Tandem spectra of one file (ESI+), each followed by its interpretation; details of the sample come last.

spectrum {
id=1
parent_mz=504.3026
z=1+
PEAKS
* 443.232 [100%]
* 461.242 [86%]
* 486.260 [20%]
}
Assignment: Composition C23H48NNaO7P+; not identified further. This scan alone may not settle the call. Some main peaks are unassigned, so the spectrum may be mixed. RT = 23.3 min

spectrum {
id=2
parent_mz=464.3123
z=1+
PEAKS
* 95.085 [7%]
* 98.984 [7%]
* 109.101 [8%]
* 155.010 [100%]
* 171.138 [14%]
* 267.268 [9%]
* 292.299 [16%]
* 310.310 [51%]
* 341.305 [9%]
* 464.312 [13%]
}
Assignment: Ion C23H47NO6P+, likely [M+H]+ of C23H46NO6P; structure open. Likely class: Glycerophospholipids. RT = 23.5 min.
Peak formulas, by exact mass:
- m/z 95.085 C7H11+
- m/z 98.984 H4O4P+
- m/z 109.101 C8H13+
- m/z 155.010 C3H8O5P+
- m/z 171.138 C10H19O2+
- m/z 267.268 C18H35O+
- m/z 292.299 C20H38N+
- m/z 310.310 C20H40NO+
- m/z 341.305 C21H41O3+
- m/z 464.312 C23H47NO6P+ precursor

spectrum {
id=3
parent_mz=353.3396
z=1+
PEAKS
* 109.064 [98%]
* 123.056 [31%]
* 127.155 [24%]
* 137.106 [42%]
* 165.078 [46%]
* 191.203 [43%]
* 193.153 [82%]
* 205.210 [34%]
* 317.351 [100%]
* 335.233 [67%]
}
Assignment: Composition C23H45O2+; not identified further. This scan alone may not settle the call. Some main peaks are unassigned, so the spectrum may be mixed. RT = 23.2 min

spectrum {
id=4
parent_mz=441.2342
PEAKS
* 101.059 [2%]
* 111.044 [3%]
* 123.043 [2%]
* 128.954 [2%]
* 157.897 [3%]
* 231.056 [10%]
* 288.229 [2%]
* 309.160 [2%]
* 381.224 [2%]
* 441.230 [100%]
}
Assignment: Small ions: 111.044 C6H7O2+, 101.059 C5H9O2+. RT = 24.3 min

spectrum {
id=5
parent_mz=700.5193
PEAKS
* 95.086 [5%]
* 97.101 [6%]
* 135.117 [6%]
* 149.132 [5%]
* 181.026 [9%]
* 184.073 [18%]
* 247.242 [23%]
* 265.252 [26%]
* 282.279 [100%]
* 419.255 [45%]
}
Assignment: Small ions: 149.132 C11H17+, 135.117 C10H15+, 97.101 C7H13+, 95.086 C7H11+. RT = 24.2 min

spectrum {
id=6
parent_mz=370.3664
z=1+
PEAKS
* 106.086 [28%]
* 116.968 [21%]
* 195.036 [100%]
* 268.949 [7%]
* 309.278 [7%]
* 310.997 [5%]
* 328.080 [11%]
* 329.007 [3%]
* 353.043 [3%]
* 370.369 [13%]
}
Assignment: Ion formula probably C23H48NO2+. This scan alone may not settle the call. Some main peaks are unassigned, so the spectrum may be mixed. RT = 23.3 min

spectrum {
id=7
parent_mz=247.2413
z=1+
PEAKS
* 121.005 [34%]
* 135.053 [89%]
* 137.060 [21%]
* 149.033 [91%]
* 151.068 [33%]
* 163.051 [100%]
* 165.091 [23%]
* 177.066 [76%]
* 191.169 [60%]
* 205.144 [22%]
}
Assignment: Composition C18H31+; not identified further. This scan alone may not settle the call. Some main peaks are unassigned, so the spectrum may be mixed. RT = 23.7 min

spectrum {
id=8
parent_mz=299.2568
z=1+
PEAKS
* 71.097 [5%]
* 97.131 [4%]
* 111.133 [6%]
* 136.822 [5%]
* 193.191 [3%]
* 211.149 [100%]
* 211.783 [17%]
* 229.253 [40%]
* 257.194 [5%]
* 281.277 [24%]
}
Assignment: Ion formula probably C18H35O3+. Some main peaks are unassigned, so the spectrum may be mixed. RT = 24.4 min

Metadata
Sample origin: Mus musculus
Acquired on: LTQ Orbitrap Velos
Study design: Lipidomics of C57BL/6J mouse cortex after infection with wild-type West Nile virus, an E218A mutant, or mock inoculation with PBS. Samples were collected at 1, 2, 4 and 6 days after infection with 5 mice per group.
Time: 4 days
Strain: C57BL/6J
Material: brain cortex
Method: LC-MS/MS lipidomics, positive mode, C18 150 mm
Extract: MPLEx chloroform/methanol, lipid phase
Treatment: wild-type West Nile virus
Dataset: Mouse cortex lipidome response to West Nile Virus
